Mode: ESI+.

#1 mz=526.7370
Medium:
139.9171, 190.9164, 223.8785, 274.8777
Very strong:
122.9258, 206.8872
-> Reads as inorganic or metal-containing ion. RT = 25 s

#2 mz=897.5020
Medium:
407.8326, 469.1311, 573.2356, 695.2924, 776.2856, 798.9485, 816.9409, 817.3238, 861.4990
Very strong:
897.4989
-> Best ion formula, uncertain: C48H74NaO14+. Another ion of the same compound would help confirm this. RT = 600 s

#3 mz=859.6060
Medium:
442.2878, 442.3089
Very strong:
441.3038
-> The ion is C52H84NaO8+. This scan alone may not settle the call. RT = 802 s.
Structure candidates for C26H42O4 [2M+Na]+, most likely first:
Diisononyl phthalate, CC(C)CCCCCCOC(=O)c1ccccc1C(=O)OCCCCCCC(C)C, p=30%
Bis(3,5,5-trimethylhexyl) phthalate, CC(CCOC(=O)c1ccccc1C(=O)OCCC(C)CC(C)(C)C)CC(C)(C)C, p=9%
Dinonyl phthalate, CCCCCCCCCOC(=O)c1ccccc1C(=O)OCCCCCCCCC, p=8%
bis(2,4-dimethylheptyl) benzene-1,2-dicarboxylate, CCCC(C)CC(C)COC(=O)c1ccccc1C(=O)OCC(C)CC(C)CCC, p=6%
bis(2,6-dimethylheptyl) benzene-1,2-dicarboxylate, CC(C)CCCC(C)COC(=O)c1ccccc1C(=O)OCC(C)CCCC(C)C, p=3%
something else, p=44%
Peak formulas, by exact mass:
441.3038 = C28H41O4+

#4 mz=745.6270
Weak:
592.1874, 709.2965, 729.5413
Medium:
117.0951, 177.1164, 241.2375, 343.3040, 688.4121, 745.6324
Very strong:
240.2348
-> Best ion formula, uncertain: C42H85N2O8+. Some main peaks are unassigned, so the spectrum may be mixed. RT = 663 s

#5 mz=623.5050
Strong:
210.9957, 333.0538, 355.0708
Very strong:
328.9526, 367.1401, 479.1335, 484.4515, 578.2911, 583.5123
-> Best ion formula, uncertain: C41H67O4+. RT = 955 s

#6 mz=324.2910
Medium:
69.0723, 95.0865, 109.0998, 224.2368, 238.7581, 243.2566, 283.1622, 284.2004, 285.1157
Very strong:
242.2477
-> Best ion formula, uncertain: C20H38NO2+. RT = 525 s.
Peak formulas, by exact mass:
242.2477 = C15H32NO+ (loss of C5H6O)
224.2368 = C15H30N+
109.0998 = C8H13+
95.0865 = C7H11+

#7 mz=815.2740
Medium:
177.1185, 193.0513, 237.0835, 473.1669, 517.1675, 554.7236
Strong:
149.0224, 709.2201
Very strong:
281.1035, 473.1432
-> Likely formula C40H46O18 ([M+H]+, ion C40H47O18+). This scan alone may not settle the call. RT = 432 s.
Structure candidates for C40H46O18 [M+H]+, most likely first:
O=C(OCCOCCO)c1ccc(C(=O)OCCOCCOC(=O)c2ccc(C(=O)OCCOCCOC(=O)c3ccc(C(=O)OCCOCCO)cc3)cc2)cc1, p=13%
O=C(OCCOCCO)c1ccccc1C(=O)OCCOCCOC(=O)c1ccccc1C(=O)OCCOCCOC(=O)c1ccccc1C(=O)OCCOCCO (in silico), p=3%
something else, p=84%
Peak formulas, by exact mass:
517.1675 = C26H29O11+
473.1669 = C21H29O12+
473.1432 = C24H25O10+
281.1035 = C14H17O6+
193.0513 = C10H9O4+
149.0224 = C8H5O3+

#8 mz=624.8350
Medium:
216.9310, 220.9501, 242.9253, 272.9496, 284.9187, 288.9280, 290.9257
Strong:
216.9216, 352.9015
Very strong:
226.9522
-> Reads as inorganic or metal-containing ion. RT = 993 s

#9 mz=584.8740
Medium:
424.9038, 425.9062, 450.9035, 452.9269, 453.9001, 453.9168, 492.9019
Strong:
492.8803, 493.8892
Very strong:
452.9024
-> Reads as inorganic or metal-containing ion. RT = 22 s

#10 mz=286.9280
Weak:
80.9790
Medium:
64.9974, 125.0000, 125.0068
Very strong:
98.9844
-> Reads as inorganic or metal-containing ion. RT = 351 s

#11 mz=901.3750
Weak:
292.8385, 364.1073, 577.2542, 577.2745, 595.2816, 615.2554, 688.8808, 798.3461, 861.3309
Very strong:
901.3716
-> Likely formula C40H62O21 ([M+Na]+, ion C40H62NaO21+). Another ion of the same compound would help confirm this. RT = 509 s.
Peak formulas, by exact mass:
901.3716 = precursor
615.2554 = C25H43O17+
595.2816 = C23H47O17+
577.2745 = C23H45O16+
577.2542 = C26H41O14+

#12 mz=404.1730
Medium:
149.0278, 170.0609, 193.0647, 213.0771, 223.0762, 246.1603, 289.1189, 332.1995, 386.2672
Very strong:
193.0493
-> Best ion formula, uncertain: C21H26NO7+. RT = 290 s.
Peak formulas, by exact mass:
223.0762 = C15H11O2+
213.0771 = C10H13O5+
193.0647 = C14H9O+
193.0493 = C10H9O4+
170.0609 = C11H8NO+

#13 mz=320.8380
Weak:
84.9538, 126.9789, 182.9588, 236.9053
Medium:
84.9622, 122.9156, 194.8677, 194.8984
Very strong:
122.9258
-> Reads as inorganic or metal-containing ion. RT = 23 s

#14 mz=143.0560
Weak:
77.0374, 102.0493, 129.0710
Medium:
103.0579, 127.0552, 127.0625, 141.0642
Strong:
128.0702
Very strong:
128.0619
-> Best ion formula, uncertain: C4H7N4O2+. This scan alone may not settle the call. Some main peaks are unassigned, so the spectrum may be mixed. RT = 541 s

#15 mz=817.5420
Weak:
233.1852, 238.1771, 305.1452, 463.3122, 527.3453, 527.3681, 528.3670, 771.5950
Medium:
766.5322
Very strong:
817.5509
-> Best ion formula, uncertain: C42H82KO12+. Another ion of the same compound would help confirm this. RT = 808 s

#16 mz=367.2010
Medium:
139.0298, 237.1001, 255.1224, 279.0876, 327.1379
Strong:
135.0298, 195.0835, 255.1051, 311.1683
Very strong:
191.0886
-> Best ion formula, uncertain: C22H27N2O3+. Some main peaks are unassigned, so the spectrum may be mixed. RT = 583 s

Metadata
Source given for the study: cover crops
Preparation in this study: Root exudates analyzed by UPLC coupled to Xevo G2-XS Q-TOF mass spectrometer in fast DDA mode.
Material: root exudate
Data set: CoverCrop RootExudates LCMS/MS DDA
Tags: cover crops
